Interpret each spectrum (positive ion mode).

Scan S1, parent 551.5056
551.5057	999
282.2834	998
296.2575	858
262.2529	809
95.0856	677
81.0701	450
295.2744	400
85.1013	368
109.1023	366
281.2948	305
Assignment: Fragments with one fitting formula: 95.0856 C7H11+, 85.1013 C6H13+, 81.0701 C6H9+. No confident formula. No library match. Eluted at 6.4 min.

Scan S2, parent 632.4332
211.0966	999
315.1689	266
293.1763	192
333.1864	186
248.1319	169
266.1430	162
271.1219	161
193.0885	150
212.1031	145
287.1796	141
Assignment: No confident formula. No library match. Eluted at 5.9 min.

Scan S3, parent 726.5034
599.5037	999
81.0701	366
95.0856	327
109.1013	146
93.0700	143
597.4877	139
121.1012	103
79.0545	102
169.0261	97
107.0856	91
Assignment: Ion formula probably C38H74NNaO8P+. Another ion of the same compound would help confirm this. Eluted at 6.0 min.
Annotated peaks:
121.1012 C9H13+
109.1013 C8H13+
107.0856 C8H11+
95.0856 C7H11+
93.0700 C7H9+
81.0701 C6H9+
79.0545 C6H7+

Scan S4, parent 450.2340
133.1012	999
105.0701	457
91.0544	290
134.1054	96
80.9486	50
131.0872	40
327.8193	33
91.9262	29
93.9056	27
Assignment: C20H36NO10+; most likely C20H32O10 as [M+NH4]+. No structure assigned. This scan alone may not settle the call. Eluted at 4.2 min.
Annotated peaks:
133.1012 C10H13+
105.0701 C8H9+
91.0544 C7H7+
Structure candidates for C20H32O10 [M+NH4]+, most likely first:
5,6,7,8-tetraacetyloxydodecanoic acid, CCCCC(OC(C)=O)C(OC(C)=O)C(OC(C)=O)C(CCCC(=O)O)OC(C)=O, p=0.07
CC(=O)OCCC(CC(CC(CC(C)OC(C)=O)OC(C)=O)OC(C)=O)OC(C)=O (in silico), p=0.04
not listed, p=0.89

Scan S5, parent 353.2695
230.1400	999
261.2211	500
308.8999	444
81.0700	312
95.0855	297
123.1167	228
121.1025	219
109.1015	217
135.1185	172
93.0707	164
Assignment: Ion formula C21H37O4+; adduct and structure open. Eluted at 5.1 min.

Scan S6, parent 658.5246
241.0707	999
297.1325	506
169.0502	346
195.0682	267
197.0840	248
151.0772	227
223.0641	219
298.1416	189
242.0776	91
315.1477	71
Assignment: Ion formula probably C37H72NO8+. Eluted at 6.5 min.
Annotated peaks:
298.1416 C15H22O6+•
297.1325 C15H21O6+
241.0707 C11H13O6+
197.0840 C13H11NO+•
195.0682 C13H9NO+•
169.0502 C8H9O4+

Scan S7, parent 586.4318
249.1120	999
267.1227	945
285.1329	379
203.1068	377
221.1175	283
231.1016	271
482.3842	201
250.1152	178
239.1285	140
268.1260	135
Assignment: Ion formula probably C32H60NO8+. Eluted at 5.9 min.
Annotated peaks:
482.3842 C28H52NO5+
285.1329 C14H21O6+
267.1227 C14H19O5+
249.1120 C14H17O4+
239.1285 C13H19O4+
231.1016 C14H15O3+
221.1175 C13H17O3+
203.1068 C13H15O2+

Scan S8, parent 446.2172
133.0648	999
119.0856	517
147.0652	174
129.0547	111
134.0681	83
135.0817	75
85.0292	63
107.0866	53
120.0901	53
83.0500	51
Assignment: Ion formula probably C24H32NO7+. Another ion of the same compound would help confirm this. Eluted at 4.4 min.
Annotated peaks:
147.0652 C6H11O4+
133.0648 C9H9O+
129.0547 C6H9O3+
119.0856 C9H11+
107.0866 C8H11+
85.0292 C4H5O2+
83.0500 C5H7O+

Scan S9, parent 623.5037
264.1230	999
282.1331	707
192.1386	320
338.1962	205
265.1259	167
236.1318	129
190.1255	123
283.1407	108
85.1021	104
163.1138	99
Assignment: Ion formula C39H68NaO4+; adduct and structure open. Another ion of the same compound would help confirm this. Much of the strong signal is not assigned to this ion. Eluted at 6.2 min.

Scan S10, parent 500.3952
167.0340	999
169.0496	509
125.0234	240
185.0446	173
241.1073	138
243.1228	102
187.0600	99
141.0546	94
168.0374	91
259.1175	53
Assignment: Ion formula probably C28H54NO6+. Eluted at 6.2 min.
Annotated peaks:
259.1175 C12H19O6+
243.1228 C12H19O5+
241.1073 C12H17O5+
187.0600 C8H11O5+
185.0446 C8H9O5+
169.0496 C8H9O4+
167.0340 C8H7O4+
141.0546 C7H9O3+
125.0234 C6H5O3+

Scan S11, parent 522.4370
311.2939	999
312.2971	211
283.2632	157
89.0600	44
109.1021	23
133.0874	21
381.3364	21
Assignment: Ion formula C28H60NO7+; adduct and structure open. Much of the strong signal is not assigned to this ion. Eluted at 6.0 min.

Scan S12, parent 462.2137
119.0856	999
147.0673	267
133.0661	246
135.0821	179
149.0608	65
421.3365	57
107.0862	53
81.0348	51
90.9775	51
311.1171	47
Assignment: Ion formula C24H32NO8+; adduct and structure open. This scan alone may not settle the call. Eluted at 4.0 min.
Annotated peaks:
119.0856 C9H11+
107.0862 C8H11+

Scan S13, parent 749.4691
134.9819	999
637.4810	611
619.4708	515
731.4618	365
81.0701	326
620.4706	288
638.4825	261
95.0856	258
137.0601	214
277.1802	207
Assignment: Fragments with one fitting formula: 95.0856 C7H11+, 81.0701 C6H9+. No confident formula. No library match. Eluted at 6.5 min.

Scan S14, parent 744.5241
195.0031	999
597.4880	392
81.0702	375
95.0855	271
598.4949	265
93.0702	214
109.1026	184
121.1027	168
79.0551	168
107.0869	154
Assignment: Fragments with one fitting formula: 95.0855 C7H11+, 93.0702 C7H9+, 81.0702 C6H9+, 79.0551 C6H7+. No confident formula. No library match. Eluted at 6.6 min.

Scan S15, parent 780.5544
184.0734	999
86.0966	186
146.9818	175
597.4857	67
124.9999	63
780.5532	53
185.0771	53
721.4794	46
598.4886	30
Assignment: Likely the lipid PC 36:5 (C44H78NO8P, [M+H]+). Eluted at 5.0 min.
Annotated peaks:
780.5532 C44H79NO8P+ (precursor)
721.4794 C41H70O8P+ (C3H9N lost)
184.0734 C5H15NO4P+
124.9999 C2H6O4P+
86.0966 C5H12N+

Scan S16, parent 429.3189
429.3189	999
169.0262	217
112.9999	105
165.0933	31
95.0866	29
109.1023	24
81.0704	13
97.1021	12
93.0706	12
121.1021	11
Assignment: Ion formula probably C22H46NaO6+. Another ion of the same compound would help confirm this. Eluted at 5.5 min.

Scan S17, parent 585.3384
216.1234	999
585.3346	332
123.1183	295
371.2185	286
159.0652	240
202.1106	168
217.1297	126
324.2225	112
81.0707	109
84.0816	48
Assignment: Ion formula probably C29H49N2O10+. Eluted at 4.4 min.
Annotated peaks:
585.3346 C29H49N2O10+ (precursor)
371.2185 C18H31N2O6+
216.1234 C10H18NO4+
202.1106 C12H14N2O+•
159.0652 C7H11O4+
84.0816 C5H10N+
81.0707 C6H9+

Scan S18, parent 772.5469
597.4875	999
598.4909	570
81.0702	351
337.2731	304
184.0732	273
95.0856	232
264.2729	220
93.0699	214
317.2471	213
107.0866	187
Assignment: Ion formula probably C42H79NO9P+. Another ion of the same compound would help confirm this. Eluted at 6.4 min.
Annotated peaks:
337.2731 C21H37O3+
317.2471 C21H33O2+
184.0732 C5H15NO4P+
95.0856 C7H11+
93.0699 C7H9+
81.0702 C6H9+

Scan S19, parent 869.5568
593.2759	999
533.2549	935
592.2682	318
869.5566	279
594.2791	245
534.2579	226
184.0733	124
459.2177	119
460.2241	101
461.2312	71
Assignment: Ion formula probably C55H73N4O5+. Eluted at 5.7 min.
Annotated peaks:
869.5566 C55H73N4O5+ (precursor)
593.2759 C35H37N4O5+
592.2682 C35H36N4O5+•
533.2549 C33H33N4O3+
460.2241 C27H30N3O4+
184.0733 C9H12O4+•
Structure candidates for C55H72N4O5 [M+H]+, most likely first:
C=Cc1c(C)c2cc3nc(c4c5[nH]c(cc6nc(cc1[nH]2)C(C)=C6CC)c(C)c5C(=O)C4C(=O)OC)C(CCC(=O)OCC=C(C)CCC=C(C)CCCC(C)CCCC(C)C)C3C (in silico), p=0.13
not listed, p=0.87

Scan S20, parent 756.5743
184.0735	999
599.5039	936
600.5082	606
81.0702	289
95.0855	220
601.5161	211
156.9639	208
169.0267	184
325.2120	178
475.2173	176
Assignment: Fragments with one fitting formula: 95.0855 C7H11+, 81.0702 C6H9+. No confident formula. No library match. Eluted at 6.9 min.

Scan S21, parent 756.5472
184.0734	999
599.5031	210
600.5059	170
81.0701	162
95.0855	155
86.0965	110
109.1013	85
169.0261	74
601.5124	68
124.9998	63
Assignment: Fragments with one fitting formula: 109.1013 C8H13+, 95.0855 C7H11+, 86.0965 C5H12N+, 81.0701 C6H9+. Formula candidates: C42H80NO6P2+ 0.35. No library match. Eluted at 6.1 min.

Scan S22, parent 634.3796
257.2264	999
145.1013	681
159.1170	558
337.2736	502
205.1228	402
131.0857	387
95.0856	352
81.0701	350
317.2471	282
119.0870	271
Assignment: Fragments with one fitting formula: 159.1170 C12H15+, 145.1013 C11H13+, 131.0857 C10H11+, 95.0856 C7H11+, 81.0701 C6H9+. No confident formula. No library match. Eluted at 5.5 min.

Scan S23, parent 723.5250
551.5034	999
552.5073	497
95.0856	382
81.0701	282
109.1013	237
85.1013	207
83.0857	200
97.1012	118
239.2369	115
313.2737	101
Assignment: Fragments with one fitting formula: 109.1013 C8H13+, 97.1012 C7H13+, 95.0856 C7H11+, 85.1013 C6H13+, 83.0857 C6H11+, 81.0701 C6H9+. No confident formula. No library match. Eluted at 5.4 min.

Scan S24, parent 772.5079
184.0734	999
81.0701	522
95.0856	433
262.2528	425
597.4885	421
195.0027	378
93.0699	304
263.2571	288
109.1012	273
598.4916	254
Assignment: Fragments with one fitting formula: 109.1012 C8H13+, 95.0856 C7H11+, 93.0699 C7H9+, 81.0701 C6H9+. No confident formula. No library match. Eluted at 5.3 min.

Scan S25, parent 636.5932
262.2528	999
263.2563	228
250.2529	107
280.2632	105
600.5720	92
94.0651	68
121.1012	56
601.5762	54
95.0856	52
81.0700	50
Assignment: A weak lead: Cer 40:2;O3, C40H77NO4, [M+H]+. Eluted at 6.4 min.
Annotated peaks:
600.5720 C40H74NO2+ (2 H2O lost)
280.2632 C18H34NO+
262.2528 C18H32N+
250.2529 C17H32N+
121.1012 C9H13+
95.0856 C7H11+
94.0651 C6H8N+
81.0700 C6H9+

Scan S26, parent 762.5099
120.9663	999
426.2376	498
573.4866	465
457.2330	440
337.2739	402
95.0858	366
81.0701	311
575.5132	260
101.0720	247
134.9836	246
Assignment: Ion formula probably C41H74NNaO8P+. Another ion of the same compound would help confirm this. Eluted at 7.0 min.
Annotated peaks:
426.2376 C20H38NNaO5P+
337.2739 C21H37O3+
134.9836 C3H4O4P+
95.0858 C7H11+
81.0701 C6H9+

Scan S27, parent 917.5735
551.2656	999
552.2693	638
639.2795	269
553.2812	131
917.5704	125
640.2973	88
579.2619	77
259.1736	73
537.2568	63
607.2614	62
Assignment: Ion formula probably C56H77N4O7+. Eluted at 5.9 min.
Annotated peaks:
917.5704 C56H77N4O7+ (precursor)
639.2795 C36H39N4O7+
579.2619 C34H35N4O5+
553.2812 C33H37N4O4+
552.2693 C30H38N3O7+
551.2656 C33H35N4O4+
537.2568 C30H37N2O7+
Structure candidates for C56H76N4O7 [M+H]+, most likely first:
C=Cc1c(C)c2cc3nc(c4c5nc(cc6[nH]c(cc1[nH]2)c(C)c6CC)C(C)=C5C(=O)OC4(OC)C(=O)OC)C(CCC(=O)OCC=C(C)CCCC(C)CCCC(C)CCCC(C)C)C3C, p=0.17
C=Cc1c2[nH]c(c1C)C=C1N=C(C(=C(O)C(=O)OC)C3=NC(=CC4=NC(=C2)C(C)=C4CC)C(C)=C3C(=O)OC)C(CCC(=O)OCC=C(C)CCCC(C)CCCC(C)CCCC(C)C)C1C, p=0.06
not listed, p=0.77

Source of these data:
Organism or sample type: Zea mays
MS platform: Q-Exactive
Preparation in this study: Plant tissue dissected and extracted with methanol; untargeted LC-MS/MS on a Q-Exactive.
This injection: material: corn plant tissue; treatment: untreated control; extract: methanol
Dataset: Corn-Bacillus Interaction V
Accession: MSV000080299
